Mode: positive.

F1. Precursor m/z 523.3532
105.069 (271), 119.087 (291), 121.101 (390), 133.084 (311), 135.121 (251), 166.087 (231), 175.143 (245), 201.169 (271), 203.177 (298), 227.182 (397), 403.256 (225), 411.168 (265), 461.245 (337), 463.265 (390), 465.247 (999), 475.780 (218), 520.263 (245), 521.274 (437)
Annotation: By mass alone: 121.101 C9H13+, 105.069 C8H9+. No confident formula. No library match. Retention 5.8 min.

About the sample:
Sample origin: Homo sapiens
Mass spectrometer: maXis impact HD
Study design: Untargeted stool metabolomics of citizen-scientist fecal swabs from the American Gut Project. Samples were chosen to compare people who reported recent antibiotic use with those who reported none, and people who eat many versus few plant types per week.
Extract: 90% ethanol-water
Method: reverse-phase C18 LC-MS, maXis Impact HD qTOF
Material: stool (fecal swab)
Study: American Gut Phase 1 - Metabolomics
